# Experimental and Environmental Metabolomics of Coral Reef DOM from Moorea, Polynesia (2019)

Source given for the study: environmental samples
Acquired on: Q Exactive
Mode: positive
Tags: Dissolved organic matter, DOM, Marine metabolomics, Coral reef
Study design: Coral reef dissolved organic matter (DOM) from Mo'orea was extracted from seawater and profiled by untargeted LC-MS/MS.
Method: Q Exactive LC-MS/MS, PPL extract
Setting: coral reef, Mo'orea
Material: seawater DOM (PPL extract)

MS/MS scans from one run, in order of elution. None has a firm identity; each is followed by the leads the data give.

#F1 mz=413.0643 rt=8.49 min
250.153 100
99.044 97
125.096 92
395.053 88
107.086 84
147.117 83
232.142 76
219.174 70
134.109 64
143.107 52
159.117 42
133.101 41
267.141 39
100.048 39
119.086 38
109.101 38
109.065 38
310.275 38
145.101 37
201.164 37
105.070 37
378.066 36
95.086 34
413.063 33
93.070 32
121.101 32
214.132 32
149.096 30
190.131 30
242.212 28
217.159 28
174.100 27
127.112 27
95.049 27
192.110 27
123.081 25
Neutral losses: H2O to 395.053. By mass alone: 159.117 C12H15+, 149.096 C10H13O+, 147.117 C11H15+, 145.101 C11H13+, 143.107 C8H15O2+, 133.101 C10H13+, 127.112 C8H15O+, 125.096 C8H13O+, 119.086 C9H11+, 109.101 C8H13+, 109.065 C7H9O+, 107.086 C8H11+, 105.070 C8H9+, 99.044 C5H7O2+, 95.086 C7H11+, 95.049 C6H7O+, 93.070 C7H9+.

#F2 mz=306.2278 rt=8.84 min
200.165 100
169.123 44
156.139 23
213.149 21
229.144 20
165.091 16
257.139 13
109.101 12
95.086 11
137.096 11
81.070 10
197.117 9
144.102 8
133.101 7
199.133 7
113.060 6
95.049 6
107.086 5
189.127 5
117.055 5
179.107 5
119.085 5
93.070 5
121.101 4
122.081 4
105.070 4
Ion C15H32NO5+, likely [M+H]+ of C15H31NO5; structure open.
Assigned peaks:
- 81.070 = C6H9+
- 93.070 = C7H9+
- 95.049 = C6H7O+
- 95.086 = C7H11+
- 105.070 = C8H9+
- 107.086 = C8H11+
- 109.101 = C8H13+
- 113.060 = C6H9O2+
- 117.055 = C5H9O3+
- 119.085 = C9H11+
- 122.081 = C4H12NO3+
- 133.101 = C10H13+
- 137.096 = C9H13O+
- 144.102 = C7H14NO2+
- 156.139 = C9H18NO+
- 165.091 = C10H13O2+
- 189.127 = C13H17O+
- 200.165 = C11H22NO2+
- 213.149 = C12H21O3+ loss of C3H11NO2
- 229.144 = C12H21O4+ loss of C3H11NO
Structure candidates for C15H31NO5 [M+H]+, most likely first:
- CCCCN(CCCC)C(=O)OCCOCCOCCO (in silico): 13%
- something else: 87%

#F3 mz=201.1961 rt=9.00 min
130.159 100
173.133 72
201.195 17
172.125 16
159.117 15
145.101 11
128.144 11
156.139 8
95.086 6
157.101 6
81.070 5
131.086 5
Ion C11H25N2O+, likely [M+H]+ of C11H24N2O; structure open.

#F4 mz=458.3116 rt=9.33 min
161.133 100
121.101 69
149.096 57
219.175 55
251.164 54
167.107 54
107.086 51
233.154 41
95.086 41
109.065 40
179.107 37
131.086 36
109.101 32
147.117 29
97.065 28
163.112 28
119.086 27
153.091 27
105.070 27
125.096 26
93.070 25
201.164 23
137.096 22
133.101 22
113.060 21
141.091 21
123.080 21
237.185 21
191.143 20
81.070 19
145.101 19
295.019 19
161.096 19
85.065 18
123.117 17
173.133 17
Ion C24H44NO7+, likely [M+NH4]+ of C24H40O7; structure open.
Assigned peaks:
- 81.070 = C6H9+
- 85.065 = C5H9O+
- 93.070 = C7H9+
- 95.086 = C7H11+
- 97.065 = C6H9O+
- 105.070 = C8H9+
- 107.086 = C8H11+
- 109.065 = C7H9O+
- 109.101 = C8H13+
- 113.060 = C6H9O2+
- 119.086 = C9H11+
- 123.117 = C9H15+
- 125.096 = C8H13O+
- 131.086 = C10H11+
- 133.101 = C10H13+
- 137.096 = C9H13O+
- 141.091 = C8H13O2+
- 145.101 = C11H13+
- 147.117 = C11H15+
- 149.096 = C10H13O+
- 153.091 = C9H13O2+
- 161.096 = C11H13O+
- 161.133 = C12H17+
- 163.112 = C11H15O+
- 167.107 = C10H15O2+
- 173.133 = C13H17+
- 179.107 = C11H15O2+
- 191.143 = C13H19O+
- 201.164 = C15H21+
- 219.175 = C15H23O+
- 233.154 = C15H21O2+
- 237.185 = C15H25O2+
- 251.164 = C15H23O3+

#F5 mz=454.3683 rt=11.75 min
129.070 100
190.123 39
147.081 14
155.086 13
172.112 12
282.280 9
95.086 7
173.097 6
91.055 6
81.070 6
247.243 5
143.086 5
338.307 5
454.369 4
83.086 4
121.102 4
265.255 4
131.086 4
Best ion formula, uncertain: C30H48NO2+.
Assigned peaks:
- 81.070 = C6H9+
- 83.086 = C6H11+
- 91.055 = C7H7+
- 95.086 = C7H11+
- 129.070 = C10H9+
- 131.086 = C10H11+
- 143.086 = C11H11+
- 147.081 = C10H11O+
- 155.086 = C12H11+
- 172.112 = C12H14N+
- 173.097 = C12H13O+
- 190.123 = C12H16NO+
- 247.243 = C18H31+
- 282.280 = C18H36NO+
- 454.369 = precursor

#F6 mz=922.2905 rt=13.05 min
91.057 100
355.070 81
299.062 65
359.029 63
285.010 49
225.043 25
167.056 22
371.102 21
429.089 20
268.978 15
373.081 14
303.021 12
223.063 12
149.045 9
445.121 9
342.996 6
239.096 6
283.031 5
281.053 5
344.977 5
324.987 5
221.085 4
Reads as siloxane background ion.
